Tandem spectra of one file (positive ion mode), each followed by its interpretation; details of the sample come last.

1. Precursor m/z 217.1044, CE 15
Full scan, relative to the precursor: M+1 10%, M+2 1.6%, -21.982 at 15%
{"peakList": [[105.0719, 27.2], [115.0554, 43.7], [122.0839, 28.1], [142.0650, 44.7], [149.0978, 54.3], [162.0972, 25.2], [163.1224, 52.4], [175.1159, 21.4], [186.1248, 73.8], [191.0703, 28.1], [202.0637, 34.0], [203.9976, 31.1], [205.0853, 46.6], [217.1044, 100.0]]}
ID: By mass alone: 115.0554 C9H7+. Retention time: 3.6 min.

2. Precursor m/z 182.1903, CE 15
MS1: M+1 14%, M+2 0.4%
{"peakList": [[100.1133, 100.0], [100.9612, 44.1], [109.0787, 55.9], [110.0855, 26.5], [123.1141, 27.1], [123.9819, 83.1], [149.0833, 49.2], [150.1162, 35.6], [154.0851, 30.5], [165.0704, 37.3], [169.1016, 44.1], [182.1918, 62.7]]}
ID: Ion formula probably C12H24N+. Some main peaks are unassigned, so the spectrum may be mixed. Retention time: 3.5 min.

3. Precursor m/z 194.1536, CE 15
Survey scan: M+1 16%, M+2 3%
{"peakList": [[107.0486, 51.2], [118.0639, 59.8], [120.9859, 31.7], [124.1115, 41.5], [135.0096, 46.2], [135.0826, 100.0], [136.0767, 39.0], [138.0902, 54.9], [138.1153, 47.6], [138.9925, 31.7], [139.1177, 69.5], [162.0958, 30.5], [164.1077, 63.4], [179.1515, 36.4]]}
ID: Ion formula probably C12H20NO+. This scan alone may not settle the call. Some main peaks are unassigned, so the spectrum may be mixed. Retention time: 3.3 min.

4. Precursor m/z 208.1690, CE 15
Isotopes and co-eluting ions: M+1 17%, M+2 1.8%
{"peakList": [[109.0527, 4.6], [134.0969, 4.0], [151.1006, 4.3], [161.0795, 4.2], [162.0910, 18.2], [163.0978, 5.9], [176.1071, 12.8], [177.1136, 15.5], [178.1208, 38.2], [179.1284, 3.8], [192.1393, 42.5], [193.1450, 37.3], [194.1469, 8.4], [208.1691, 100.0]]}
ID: Ion formula probably C13H22NO+. This scan alone may not settle the call. Retention time: 3.2 min.

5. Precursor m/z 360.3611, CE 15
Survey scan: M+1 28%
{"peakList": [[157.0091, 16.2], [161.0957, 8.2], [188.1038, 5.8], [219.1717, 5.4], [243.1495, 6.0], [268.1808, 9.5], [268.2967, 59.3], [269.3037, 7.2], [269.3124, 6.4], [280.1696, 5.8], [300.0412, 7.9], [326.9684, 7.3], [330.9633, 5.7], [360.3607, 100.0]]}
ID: Ion formula probably C25H46N+. Retention time: 3.5 min.

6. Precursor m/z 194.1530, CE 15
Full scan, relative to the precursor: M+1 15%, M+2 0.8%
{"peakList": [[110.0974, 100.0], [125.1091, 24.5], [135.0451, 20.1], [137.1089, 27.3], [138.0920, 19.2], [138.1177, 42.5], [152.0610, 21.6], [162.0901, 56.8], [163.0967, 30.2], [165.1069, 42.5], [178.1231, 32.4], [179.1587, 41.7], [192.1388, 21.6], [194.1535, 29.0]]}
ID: Ion formula probably C12H20NO+. This spectrum alone may not be enough to confirm it. Some main peaks are unassigned, so the spectrum may be mixed. Retention time: 3.8 min.

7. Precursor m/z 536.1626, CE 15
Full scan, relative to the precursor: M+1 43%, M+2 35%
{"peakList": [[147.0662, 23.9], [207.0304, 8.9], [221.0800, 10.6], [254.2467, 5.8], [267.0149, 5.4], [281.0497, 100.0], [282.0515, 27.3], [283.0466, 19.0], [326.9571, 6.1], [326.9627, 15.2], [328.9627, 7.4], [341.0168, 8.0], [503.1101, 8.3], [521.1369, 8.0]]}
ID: Reads as siloxane background ion. Confidence 0.95. Retention time: 4.1 min.

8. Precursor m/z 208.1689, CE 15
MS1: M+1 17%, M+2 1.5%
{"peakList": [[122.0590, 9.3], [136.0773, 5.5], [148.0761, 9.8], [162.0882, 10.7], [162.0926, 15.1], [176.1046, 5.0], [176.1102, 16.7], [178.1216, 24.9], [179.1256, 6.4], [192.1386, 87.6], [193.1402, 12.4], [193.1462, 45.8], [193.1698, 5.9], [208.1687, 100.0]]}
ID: Likely formula C13H21NO ([M+H]+, ion C13H22NO+). This scan alone may not settle the call. Confidence 0.71. Retention time: 4.0 min.
Peak assignments: m/z 208.1687 C13H22NO+ (precursor); m/z 193.1462 C12H19NO+•; m/z 192.1386 C12H18NO+ loss of CH4

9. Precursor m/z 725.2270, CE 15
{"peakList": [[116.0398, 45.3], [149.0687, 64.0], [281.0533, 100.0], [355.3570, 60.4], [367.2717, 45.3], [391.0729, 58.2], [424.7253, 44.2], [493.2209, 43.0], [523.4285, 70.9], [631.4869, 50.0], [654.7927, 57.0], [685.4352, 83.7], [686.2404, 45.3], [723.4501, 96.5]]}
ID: Ion formula probably C33H41O18+. Some main peaks are unassigned, so the spectrum may be mixed. The spectrum may be mixed. Retention time: 3.5 min.

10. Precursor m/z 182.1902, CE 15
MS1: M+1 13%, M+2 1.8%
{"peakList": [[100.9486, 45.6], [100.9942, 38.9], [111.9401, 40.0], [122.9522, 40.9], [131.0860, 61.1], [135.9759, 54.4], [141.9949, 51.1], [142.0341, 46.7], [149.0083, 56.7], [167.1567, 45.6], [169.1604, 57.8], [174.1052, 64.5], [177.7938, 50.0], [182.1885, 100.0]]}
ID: No annotation. Retention time: 3.2 min.

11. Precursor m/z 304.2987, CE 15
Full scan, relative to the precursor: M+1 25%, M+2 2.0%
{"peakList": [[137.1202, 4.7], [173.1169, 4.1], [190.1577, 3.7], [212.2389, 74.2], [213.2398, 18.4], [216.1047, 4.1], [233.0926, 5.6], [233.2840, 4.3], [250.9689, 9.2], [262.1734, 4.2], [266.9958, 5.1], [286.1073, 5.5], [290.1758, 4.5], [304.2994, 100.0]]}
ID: [M]+ of C21H38N; a weak lead is Benzododecinium, CCCCCCCCCCCC[N+](C)(C)Cc1ccccc1 or something close to it. Likely class: Benzene and substituted derivatives. Confidence 0.56. Retention time: 3.9 min.
Structure candidates for C21H38N [M]+, most likely first: Benzododecinium, CCCCCCCCCCCC[N+](C)(C)Cc1ccccc1 0.56; none of these 0.44
Peak assignments: m/z 304.2994 C21H38N+ (precursor); m/z 212.2389 C14H30N+ loss of C7H8

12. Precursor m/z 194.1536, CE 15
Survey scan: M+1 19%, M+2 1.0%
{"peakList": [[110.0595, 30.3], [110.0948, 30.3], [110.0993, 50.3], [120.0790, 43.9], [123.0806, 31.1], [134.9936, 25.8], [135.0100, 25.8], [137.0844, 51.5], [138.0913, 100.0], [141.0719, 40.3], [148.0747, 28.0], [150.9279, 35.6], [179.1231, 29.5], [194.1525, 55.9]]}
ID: Ion formula probably C12H20NO+. Some main peaks are unassigned, so the spectrum may be mixed. Retention time: 4.1 min.

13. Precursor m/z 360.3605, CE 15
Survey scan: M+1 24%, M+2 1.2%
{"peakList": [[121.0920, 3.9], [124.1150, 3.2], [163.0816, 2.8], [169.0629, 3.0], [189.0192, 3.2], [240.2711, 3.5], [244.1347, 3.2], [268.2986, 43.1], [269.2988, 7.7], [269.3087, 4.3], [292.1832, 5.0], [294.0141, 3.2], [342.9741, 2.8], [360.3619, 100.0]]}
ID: [M]+ of C25H46N; a weak lead is Cetalkonium, CCCCCCCCCCCCCCCC[N+](C)(C)Cc1ccccc1 or something close to it. Likely class: Benzene and substituted derivatives. Confidence 0.62. Retention time: 4.1 min.
Structure candidates for C25H46N [M]+, most likely first: Cetalkonium, CCCCCCCCCCCCCCCC[N+](C)(C)Cc1ccccc1 0.62; none of these 0.38
Peak assignments: m/z 360.3619 C25H46N+ (precursor); m/z 268.2986 C18H38N+ loss of C7H8

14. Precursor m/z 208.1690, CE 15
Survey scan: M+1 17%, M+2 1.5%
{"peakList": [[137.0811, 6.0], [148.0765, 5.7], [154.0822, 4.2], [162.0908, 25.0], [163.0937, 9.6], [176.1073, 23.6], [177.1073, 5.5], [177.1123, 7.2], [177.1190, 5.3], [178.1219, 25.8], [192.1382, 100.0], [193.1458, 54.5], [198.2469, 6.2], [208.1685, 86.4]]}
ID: Likely formula C13H21NO ([M+H]+, ion C13H22NO+). This scan alone may not settle the call. Confidence 0.71. Retention time: 3.5 min.
Peak assignments: m/z 208.1685 C13H22NO+ (precursor); m/z 193.1458 C12H19NO+•; m/z 192.1382 C12H18NO+ loss of CH4; m/z 178.1219 C11H16NO+ loss of C2H6

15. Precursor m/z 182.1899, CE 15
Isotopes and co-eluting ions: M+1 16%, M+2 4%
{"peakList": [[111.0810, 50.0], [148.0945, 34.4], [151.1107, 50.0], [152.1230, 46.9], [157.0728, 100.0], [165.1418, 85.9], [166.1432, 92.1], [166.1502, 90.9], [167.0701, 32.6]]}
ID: Ion formula probably C12H24N+. Some main peaks are unassigned, so the spectrum may be mixed. Retention time: 3.8 min.

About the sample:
MS platform: Waters SYNAPT G2-S
